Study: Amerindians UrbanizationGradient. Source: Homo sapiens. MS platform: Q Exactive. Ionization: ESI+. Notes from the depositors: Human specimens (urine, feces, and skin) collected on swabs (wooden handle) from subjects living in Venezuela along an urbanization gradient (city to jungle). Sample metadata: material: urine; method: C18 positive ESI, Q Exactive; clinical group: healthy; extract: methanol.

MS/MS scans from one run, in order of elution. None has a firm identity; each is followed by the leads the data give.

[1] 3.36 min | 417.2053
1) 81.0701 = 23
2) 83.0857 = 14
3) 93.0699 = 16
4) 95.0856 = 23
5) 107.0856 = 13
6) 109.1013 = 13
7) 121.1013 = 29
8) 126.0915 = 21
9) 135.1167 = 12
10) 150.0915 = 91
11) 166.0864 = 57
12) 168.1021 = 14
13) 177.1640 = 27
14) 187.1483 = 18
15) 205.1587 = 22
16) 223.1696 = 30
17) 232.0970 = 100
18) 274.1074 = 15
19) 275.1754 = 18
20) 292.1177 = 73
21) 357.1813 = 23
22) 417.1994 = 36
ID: By mass alone: 150.0915 C9H12NO+, 135.1167 C10H15+, 126.0915 C7H12NO+, 121.1013 C9H13+, 109.1013 C8H13+, 107.0856 C8H11+, 95.0856 C7H11+, 93.0699 C7H9+, 83.0857 C6H11+, 81.0701 C6H9+. No confident formula. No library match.

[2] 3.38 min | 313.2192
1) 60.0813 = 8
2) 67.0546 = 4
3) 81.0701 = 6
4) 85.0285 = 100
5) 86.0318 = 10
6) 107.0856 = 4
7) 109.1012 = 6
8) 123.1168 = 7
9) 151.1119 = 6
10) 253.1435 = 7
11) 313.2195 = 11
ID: By mass alone: 151.1119 C10H15O+, 123.1168 C9H15+, 109.1012 C8H13+, 85.0285 C4H5O2+, 81.0701 C6H9+, 60.0813 C3H10N+. No confident formula. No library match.

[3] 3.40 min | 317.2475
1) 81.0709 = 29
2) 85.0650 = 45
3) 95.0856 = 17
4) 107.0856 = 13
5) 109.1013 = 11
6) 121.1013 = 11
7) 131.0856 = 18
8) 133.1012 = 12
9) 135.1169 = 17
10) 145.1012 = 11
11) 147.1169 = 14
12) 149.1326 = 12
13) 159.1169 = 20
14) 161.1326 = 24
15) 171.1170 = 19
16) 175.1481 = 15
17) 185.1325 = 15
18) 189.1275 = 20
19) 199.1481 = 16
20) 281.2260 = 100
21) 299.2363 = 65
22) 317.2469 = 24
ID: [M+H]+ of C21H32O2; best candidate, uncertain: pregnenolone, CC(=O)C1CCC2C3CC=C4CC(O)CCC4(C)C3CCC12C. Class: Steroids and steroid derivatives.
Assigned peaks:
- 81.0709: C6H9+
- 85.0650: C5H9O+
- 95.0856: C7H11+
- 107.0856: C8H11+
- 109.1013: C8H13+
- 121.1013: C9H13+
- 131.0856: C10H11+
- 133.1012: C10H13+
- 135.1169: C10H15+
- 145.1012: C11H13+
- 147.1169: C11H15+
- 149.1326: C11H17+
- 159.1169: C12H15+
- 161.1326: C12H17+
- 171.1170: C13H15+
- 175.1481: C13H19+
- 185.1325: C14H17+
- 189.1275: C13H17O+
- 199.1481: C15H19+
- 281.2260: C21H29+ loss of 2 H2O
- 299.2363: C21H31O+ loss of H2O
- 317.2469: precursor
Chance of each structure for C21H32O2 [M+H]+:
- pregnenolone, CC(=O)C1CCC2C3CC=C4CC(O)CCC4(C)C3CCC12C, p=52%
- CC(=O)C1CCC2C3CC=C4CCCC(O)C4(C)C3CCC12C, p=5%
- other, p=43%

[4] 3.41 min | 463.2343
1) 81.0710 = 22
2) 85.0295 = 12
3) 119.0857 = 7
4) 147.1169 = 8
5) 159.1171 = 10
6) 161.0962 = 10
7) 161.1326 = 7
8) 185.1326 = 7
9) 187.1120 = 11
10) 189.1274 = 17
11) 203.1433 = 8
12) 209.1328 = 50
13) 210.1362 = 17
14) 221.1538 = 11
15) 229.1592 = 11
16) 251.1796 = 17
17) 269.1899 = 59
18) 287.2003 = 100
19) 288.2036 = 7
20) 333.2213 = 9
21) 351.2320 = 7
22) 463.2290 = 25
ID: Ion C25H35O8+, likely [M+H]+ of C25H34O8; structure open.
Assigned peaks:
- 119.0857: C9H11+
- 147.1169: C11H15+
- 159.1171: C12H15+
- 161.0962: C11H13O+
- 161.1326: C12H17+
- 185.1326: C14H17+
- 187.1120: C13H15O+
- 189.1274: C13H17O+
- 203.1433: C14H19O+
- 209.1328: C16H17+
- 221.1538: C14H21O2+
- 229.1592: C16H21O+
- 251.1796: C19H23+
- 269.1899: C19H25O+
- 287.2003: C19H27O2+
- 333.2213: C24H29O+
- 351.2320: C24H31O2+
- 463.2290: precursor
Chance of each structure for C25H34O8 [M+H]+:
- 6-dehydrotestosterone 17-glucosiduronic acid, CC12CCC(=O)C=C1C=CC1C2CCC2(C)C(OC3OC(C(=O)O)C(O)C(O)C3O)CCC12, p=7%
- CC12CCC3C(CC=C4C=C(OC5OC(C(=O)O)C(O)C(O)C5O)CCC43C)C1CCC2=O, p=5%
- other, p=88%

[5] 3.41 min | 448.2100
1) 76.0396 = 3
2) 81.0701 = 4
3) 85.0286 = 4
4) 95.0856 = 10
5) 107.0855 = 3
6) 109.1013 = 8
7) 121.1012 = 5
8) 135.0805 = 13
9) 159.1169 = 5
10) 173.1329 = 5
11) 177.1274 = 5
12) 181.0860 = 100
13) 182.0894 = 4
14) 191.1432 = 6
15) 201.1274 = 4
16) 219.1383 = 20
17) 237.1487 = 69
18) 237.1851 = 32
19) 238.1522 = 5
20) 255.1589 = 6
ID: By mass alone: 173.1329 C13H17+, 135.0805 C9H11O+, 109.1013 C8H13+, 95.0856 C7H11+. No confident formula. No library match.

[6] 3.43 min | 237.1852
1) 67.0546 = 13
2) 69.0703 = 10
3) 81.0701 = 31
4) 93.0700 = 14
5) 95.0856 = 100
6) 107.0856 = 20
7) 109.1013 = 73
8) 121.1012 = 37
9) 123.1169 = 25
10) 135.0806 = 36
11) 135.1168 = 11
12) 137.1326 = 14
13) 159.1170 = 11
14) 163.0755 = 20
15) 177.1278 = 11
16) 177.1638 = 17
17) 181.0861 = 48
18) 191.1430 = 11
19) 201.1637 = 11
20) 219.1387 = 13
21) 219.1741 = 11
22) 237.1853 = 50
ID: Ion C15H25O2+, likely [M+H]+ of C15H24O2; structure open.
Assigned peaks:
- 67.0546: C5H7+
- 69.0703: C5H9+
- 81.0701: C6H9+
- 93.0700: C7H9+
- 95.0856: C7H11+
- 107.0856: C8H11+
- 109.1013: C8H13+
- 121.1012: C9H13+
- 123.1169: C9H15+
- 135.0806: C9H11O+
- 135.1168: C10H15+
- 137.1326: C10H17+
- 159.1170: C12H15+ loss of C3H10O2
- 177.1278: C12H17O+ loss of C3H8O
- 177.1638: C13H21+ loss of C2H4O2
- 191.1430: C13H19O+ loss of C2H6O
- 201.1637: C15H21+ loss of 2 H2O
- 219.1741: C15H23O+ loss of H2O
- 237.1853: precursor
Chance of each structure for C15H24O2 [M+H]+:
- farnesoic acid, CC(C)=CCCC(C)=CCCC(C)=CC(=O)O, p=8%
- Sanghuanglin, C=C1CCCC(C)(C)C1CCC(C)=CC(=O)O, p=5%
- other, p=87%

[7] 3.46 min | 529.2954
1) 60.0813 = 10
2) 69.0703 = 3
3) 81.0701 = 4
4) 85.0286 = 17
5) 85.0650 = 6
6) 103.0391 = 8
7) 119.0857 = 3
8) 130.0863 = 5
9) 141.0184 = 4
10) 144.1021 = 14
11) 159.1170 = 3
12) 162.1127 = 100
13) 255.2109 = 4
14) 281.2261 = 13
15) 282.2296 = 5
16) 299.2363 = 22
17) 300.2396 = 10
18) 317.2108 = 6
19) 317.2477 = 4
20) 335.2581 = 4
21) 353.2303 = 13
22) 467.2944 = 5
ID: By mass alone: 162.1127 C7H16NO3+, 144.1021 C7H14NO2+, 130.0863 C6H12NO2+, 103.0391 C4H7O3+, 85.0650 C5H9O+, 85.0286 C4H5O2+, 60.0813 C3H10N+. Formula candidates: C26H45N2O7S+ 0.17. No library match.

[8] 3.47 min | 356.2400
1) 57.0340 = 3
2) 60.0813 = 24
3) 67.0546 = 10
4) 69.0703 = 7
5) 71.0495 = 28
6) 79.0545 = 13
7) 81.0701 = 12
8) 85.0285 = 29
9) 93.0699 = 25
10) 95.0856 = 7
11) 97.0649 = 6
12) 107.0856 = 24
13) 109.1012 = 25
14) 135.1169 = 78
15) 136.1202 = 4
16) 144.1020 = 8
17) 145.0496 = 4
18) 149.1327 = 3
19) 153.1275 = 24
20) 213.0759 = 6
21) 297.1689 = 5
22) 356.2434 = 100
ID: By mass alone: 153.1275 C10H17O+, 144.1020 C7H14NO2+, 135.1169 C10H15+, 109.1012 C8H13+, 107.0856 C8H11+, 97.0649 C6H9O+, 95.0856 C7H11+, 93.0699 C7H9+, 85.0285 C4H5O2+, 81.0701 C6H9+, 79.0545 C6H7+, 71.0495 C4H7O+, 69.0703 C5H9+, 67.0546 C5H7+, 60.0813 C3H10N+. No confident formula. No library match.

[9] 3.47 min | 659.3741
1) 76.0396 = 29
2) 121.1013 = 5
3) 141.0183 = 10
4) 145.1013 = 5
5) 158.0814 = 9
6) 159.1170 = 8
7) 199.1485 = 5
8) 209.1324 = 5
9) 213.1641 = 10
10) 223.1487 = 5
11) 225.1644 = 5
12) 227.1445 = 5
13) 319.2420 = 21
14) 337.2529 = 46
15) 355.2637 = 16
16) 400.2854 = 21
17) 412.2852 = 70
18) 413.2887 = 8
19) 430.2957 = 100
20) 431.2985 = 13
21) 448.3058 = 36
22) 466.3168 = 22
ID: Tentatively CC(CCC(=O)NCC(=O)O)C1CCC2C3C(O)CC4CC(OC5OC(C(=O)O)C(O)C(O)C5O)CCC4(C)C3CC(O)C12C or a related isomer (C32H51NO12, [M+NH4]+). Class: Steroids and steroid derivatives.
Assigned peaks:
- 76.0396: C2H6NO2+
- 121.1013: C9H13+
- 141.0183: C6H5O4+
- 145.1013: C11H13+
- 158.0814: C7H12NO3+
- 159.1170: C12H15+
- 199.1485: C15H19+
- 209.1324: C16H17+
- 213.1641: C16H21+
- 223.1487: C17H19+
- 225.1644: C17H21+
- 319.2420: C24H31+
- 337.2529: C24H33O+
- 355.2637: C24H35O2+
- 400.2854: C25H38NO3+
- 430.2957: C26H40NO4+
- 448.3058: C26H42NO5+
- 466.3168: C26H44NO6+
Chance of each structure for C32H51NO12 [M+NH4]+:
- CC(CCC(=O)NCC(=O)O)C1CCC2C3CCC4CC(OC5OC(C(=O)O)C(O)C(O)C5O)CC(O)C4(C)C3CC(O)C12C, p=5%
- CC(CCC(=O)NCC(=O)O)C1CCC2C3C(O)CC4CC(OC5OC(C(=O)O)C(O)C(O)C5O)CCC4(C)C3CC(O)C12C, p=4%
- CC(CCC(=O)NCC(=O)O)C1CCC2C3C(OC4OC(C(=O)O)C(O)C(O)C4O)C(O)C4CC(O)CCC4(C)C3CCC12C (in silico), p=3%
- other, p=88%

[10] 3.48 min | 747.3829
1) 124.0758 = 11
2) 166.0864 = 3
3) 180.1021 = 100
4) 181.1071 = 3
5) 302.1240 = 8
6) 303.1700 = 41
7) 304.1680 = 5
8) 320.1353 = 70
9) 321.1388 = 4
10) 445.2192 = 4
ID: Best ion formula, uncertain: C36H59O16+. A better scan would help confirm this. Much of the strong signal is not assigned to this ion.

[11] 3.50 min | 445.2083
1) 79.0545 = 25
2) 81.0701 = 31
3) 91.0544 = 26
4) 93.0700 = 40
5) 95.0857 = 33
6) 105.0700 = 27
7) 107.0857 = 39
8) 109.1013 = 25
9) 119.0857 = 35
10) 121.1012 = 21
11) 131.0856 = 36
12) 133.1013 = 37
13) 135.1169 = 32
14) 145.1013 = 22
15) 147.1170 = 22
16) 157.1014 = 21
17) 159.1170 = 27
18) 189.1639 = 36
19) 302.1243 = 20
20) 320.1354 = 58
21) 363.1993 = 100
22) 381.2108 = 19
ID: By mass alone: 159.1170 C12H15+, 157.1014 C12H13+, 147.1170 C11H15+, 145.1013 C11H13+, 135.1169 C10H15+, 133.1013 C10H13+, 131.0856 C10H11+, 121.1012 C9H13+, 119.0857 C9H11+, 109.1013 C8H13+, 107.0857 C8H11+, 105.0700 C8H9+, 95.0857 C7H11+, 93.0700 C7H9+, 91.0544 C7H7+, 81.0701 C6H9+, 79.0545 C6H7+. No confident formula. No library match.

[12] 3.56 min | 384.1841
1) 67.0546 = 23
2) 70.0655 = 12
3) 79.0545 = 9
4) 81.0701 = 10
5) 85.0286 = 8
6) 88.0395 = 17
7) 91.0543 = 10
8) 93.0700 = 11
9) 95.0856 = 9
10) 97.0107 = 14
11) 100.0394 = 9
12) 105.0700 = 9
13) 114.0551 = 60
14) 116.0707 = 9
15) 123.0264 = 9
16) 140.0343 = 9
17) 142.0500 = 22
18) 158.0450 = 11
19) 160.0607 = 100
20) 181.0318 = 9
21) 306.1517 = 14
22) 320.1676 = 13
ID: Best ion formula, uncertain: C19H30NO5S+. Another ion of the same compound would help confirm this.
Assigned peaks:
- 67.0546: C5H7+
- 70.0655: C4H8N+
- 79.0545: C6H7+
- 81.0701: C6H9+
- 85.0286: C4H5O2+
- 88.0395: C3H6NO2+
- 91.0543: C7H7+
- 93.0700: C7H9+
- 95.0856: C7H11+
- 97.0107: C5H5S+
- 100.0394: C4H6NO2+
- 105.0700: C8H9+
- 114.0551: C5H8NO2+
- 116.0707: C5H10NO2+
- 123.0264: C7H7S+
- 140.0343: C6H6NO3+
- 142.0500: C6H8NO3+
- 158.0450: C6H8NO4+
- 160.0607: C6H10NO4+
- 181.0318: C9H9O2S+
- 306.1517: C17H24NO2S+ loss of C2H6O3
- 320.1676: C18H26NO2S+ loss of CH2O2 + H2O

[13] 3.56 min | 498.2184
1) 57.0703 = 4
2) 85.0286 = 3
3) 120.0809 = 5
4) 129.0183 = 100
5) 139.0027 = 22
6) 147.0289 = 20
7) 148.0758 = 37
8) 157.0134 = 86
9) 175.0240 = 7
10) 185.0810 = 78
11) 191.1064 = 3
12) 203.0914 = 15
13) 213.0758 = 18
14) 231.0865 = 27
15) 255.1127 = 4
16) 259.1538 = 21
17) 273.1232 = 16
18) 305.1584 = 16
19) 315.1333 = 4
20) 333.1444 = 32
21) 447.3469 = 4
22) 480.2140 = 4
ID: Composition C20H36NO13+; not identified further. A better scan would help confirm this.
Assigned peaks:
- 57.0703: C4H9+
- 129.0183: C5H5O4+
- 147.0289: C5H7O5+
- 157.0134: C6H5O5+
- 175.0240: C6H7O6+
- 185.0810: C9H13O4+
- 203.0914: C9H15O5+
- 213.0758: C10H13O5+
- 231.0865: C10H15O6+
- 259.1538: C13H23O5+
- 305.1584: C14H25O7+

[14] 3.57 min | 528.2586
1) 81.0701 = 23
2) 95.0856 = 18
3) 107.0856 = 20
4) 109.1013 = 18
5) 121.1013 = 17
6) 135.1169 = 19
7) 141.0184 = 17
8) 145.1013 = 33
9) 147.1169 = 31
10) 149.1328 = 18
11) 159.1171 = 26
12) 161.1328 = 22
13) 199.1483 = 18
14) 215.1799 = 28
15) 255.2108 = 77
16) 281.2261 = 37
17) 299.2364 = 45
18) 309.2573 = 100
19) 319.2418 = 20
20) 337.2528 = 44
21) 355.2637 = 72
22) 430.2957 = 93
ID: By mass alone: 161.1328 C12H17+, 159.1171 C12H15+, 149.1328 C11H17+, 147.1169 C11H15+, 145.1013 C11H13+, 135.1169 C10H15+, 121.1013 C9H13+, 109.1013 C8H13+, 107.0856 C8H11+, 95.0856 C7H11+, 81.0701 C6H9+. No confident formula. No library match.

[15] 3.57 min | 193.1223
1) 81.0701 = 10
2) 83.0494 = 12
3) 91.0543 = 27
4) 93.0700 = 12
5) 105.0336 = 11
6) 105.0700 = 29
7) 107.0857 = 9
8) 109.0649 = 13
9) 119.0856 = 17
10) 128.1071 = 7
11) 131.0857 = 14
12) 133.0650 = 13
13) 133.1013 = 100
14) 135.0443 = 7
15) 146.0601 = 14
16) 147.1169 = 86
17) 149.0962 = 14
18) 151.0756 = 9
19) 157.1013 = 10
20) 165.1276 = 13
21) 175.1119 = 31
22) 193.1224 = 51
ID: [M+H-H2O]+ of C12H18O3; probably Jasmonic acid, CCC=CCC1C(=O)CCC1CC(=O)O or a near isomer.
Assigned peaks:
- 81.0701: C6H9+
- 83.0494: C5H7O+
- 91.0543: C7H7+
- 93.0700: C7H9+
- 105.0336: C7H5O+ loss of C5H12O
- 105.0700: C8H9+ loss of C4H8O2
- 107.0857: C8H11+ loss of C4H6O2
- 109.0649: C7H9O+ loss of C5H8O
- 119.0856: C9H11+ loss of C3H6O2
- 131.0857: C10H11+ loss of C2H6O2
- 133.0650: C9H9O+ loss of C3H8O
- 133.1013: C10H13+ loss of C2H4O2
- 135.0443: C8H7O2+ loss of C4H10
- 147.1169: C11H15+ loss of CH2O2
- 149.0962: C10H13O+ loss of C2H4O
- 151.0756: C9H11O2+ loss of C3H6
- 157.1013: C12H13+ loss of 2 H2O
- 165.1276: C11H17O+ loss of CO
- 175.1119: C12H15O+ loss of H2O
- 193.1224: precursor
Chance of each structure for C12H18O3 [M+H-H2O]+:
- Jasmonic acid, CCC=CCC1C(=O)CCC1CC(=O)O, p=46%
- other, p=54%

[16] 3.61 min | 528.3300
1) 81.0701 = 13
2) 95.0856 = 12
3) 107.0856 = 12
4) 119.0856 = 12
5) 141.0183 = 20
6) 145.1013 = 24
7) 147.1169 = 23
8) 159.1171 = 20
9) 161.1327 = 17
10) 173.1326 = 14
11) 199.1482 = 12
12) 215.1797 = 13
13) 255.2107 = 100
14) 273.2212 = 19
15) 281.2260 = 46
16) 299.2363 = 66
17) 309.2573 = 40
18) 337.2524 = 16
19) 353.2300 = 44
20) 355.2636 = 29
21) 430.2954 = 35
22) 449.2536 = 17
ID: By mass alone: 173.1326 C13H17+, 161.1327 C12H17+, 159.1171 C12H15+, 147.1169 C11H15+, 145.1013 C11H13+, 119.0856 C9H11+, 107.0856 C8H11+, 95.0856 C7H11+, 81.0701 C6H9+. No confident formula. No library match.

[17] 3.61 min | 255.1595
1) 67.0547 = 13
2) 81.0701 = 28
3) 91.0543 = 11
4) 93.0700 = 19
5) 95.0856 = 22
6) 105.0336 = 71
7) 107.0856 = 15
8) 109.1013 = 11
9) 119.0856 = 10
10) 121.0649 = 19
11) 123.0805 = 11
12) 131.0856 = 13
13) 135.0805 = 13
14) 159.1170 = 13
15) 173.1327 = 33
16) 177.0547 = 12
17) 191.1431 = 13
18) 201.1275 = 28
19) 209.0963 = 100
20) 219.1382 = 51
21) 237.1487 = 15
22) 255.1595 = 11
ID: Composition C14H23O4+; not identified further.
Assigned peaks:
- 67.0547: C5H7+
- 81.0701: C6H9+
- 91.0543: C7H7+
- 93.0700: C7H9+
- 95.0856: C7H11+
- 105.0336: C7H5O+
- 107.0856: C8H11+
- 109.1013: C8H13+
- 119.0856: C9H11+
- 121.0649: C8H9O+
- 123.0805: C8H11O+
- 131.0856: C10H11+
- 135.0805: C9H11O+
- 159.1170: C12H15+ loss of C2H8O4
- 173.1327: C13H17+ loss of CH6O4
- 191.1431: C13H19O+ loss of CH2O2 + H2O
- 201.1275: C14H17O+ loss of 3 H2O
- 219.1382: C14H19O2+ loss of 2 H2O
- 237.1487: C14H21O3+ loss of H2O
- 255.1595: precursor

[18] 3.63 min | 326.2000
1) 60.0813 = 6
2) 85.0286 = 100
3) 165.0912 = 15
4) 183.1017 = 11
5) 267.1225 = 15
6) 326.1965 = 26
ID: By mass alone: 85.0286 C4H5O2+, 60.0813 C3H10N+. Formula candidates: C14H32NO5S+ 0.12. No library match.

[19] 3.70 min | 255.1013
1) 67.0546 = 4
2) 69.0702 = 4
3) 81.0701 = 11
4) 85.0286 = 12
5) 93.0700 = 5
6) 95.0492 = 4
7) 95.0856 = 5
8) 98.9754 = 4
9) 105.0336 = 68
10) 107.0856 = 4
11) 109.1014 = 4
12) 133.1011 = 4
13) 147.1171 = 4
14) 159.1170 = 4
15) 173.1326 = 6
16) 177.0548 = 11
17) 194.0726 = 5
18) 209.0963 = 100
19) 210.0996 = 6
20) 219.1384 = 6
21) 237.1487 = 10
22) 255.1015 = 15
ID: Likely Ketoprofen, CC(C(=O)O)c1cccc(C(=O)c2ccccc2)c1 (C16H14O3, [M+H]+). Class: Benzene and substituted derivatives.
Assigned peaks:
- 81.0701: C6H9+
- 85.0286: C4H5O2+
- 93.0700: C7H9+
- 105.0336: C7H5O+ benzoyl
- 107.0856: C8H11+
- 177.0548: C10H9O3+ loss of C6H6
- 209.0963: C15H13O+ loss of CH2O2
- 255.1015: precursor
Chance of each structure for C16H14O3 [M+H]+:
- Ketoprofen, CC(C(=O)O)c1cccc(C(=O)c2ccccc2)c1, p=71%
- other, p=29%

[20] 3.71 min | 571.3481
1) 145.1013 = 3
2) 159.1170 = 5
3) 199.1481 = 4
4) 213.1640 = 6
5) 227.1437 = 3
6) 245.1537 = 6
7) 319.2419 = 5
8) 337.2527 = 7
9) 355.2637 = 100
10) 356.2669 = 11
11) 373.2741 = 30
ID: Ion C30H51O10+, likely [M+H]+ of C30H50O10; structure open. Much of the strong signal is not assigned to this ion.

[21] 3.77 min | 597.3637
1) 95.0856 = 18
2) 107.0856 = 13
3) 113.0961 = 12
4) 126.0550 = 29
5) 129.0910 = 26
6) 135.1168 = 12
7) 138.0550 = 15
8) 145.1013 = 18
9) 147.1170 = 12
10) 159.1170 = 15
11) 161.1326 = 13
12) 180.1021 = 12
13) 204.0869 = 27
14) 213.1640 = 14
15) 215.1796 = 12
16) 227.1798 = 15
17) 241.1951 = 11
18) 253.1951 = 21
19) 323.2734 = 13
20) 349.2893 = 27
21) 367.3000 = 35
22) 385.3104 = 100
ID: Best ion formula, uncertain: C32H53O10+. Class: Steroids and steroid derivatives.
Assigned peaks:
- 95.0856: C7H11+
- 107.0856: C8H11+
- 113.0961: C7H13O+
- 129.0910: C7H13O2+
- 135.1168: C10H15+
- 145.1013: C11H13+
- 147.1170: C11H15+
- 159.1170: C12H15+
- 161.1326: C12H17+
- 213.1640: C16H21+
- 215.1796: C16H23+
- 227.1798: C17H23+
- 241.1951: C18H25+
- 253.1951: C19H25+
- 323.2734: C24H35+
- 367.3000: C26H39O+
- 385.3104: C26H41O2+

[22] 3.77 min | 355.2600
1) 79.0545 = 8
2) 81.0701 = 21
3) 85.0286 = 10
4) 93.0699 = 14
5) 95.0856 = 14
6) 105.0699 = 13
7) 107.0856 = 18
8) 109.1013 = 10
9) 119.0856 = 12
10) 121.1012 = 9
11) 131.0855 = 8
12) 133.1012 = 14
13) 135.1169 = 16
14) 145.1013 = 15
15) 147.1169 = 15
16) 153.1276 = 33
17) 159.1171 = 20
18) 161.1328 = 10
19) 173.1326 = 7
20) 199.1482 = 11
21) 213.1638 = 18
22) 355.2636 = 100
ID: Formula candidates: C19H35N2O4+ 0.66. The first would be C19H34N2O4 as [M+H]+. If C19H35N2O4+: peaks explained: 213.1638 C16H21+, 173.1326 C13H17+, 161.1328 C12H17+, 159.1171 C12H15+, 153.1276 C10H17O+, 147.1169 C11H15+, 145.1013 C11H13+, 135.1169 C10H15+, 133.1012 C10H13+, 131.0855 C10H11+, 121.1012 C9H13+, 119.0856 C9H11+, 109.1013 C8H13+, 107.0856 C8H11+, 105.0699 C8H9+, 95.0856 C7H11+, 93.0699 C7H9+, 85.0286 C4H5O2+, 81.0701 C6H9+, 79.0545 C6H7+. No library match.
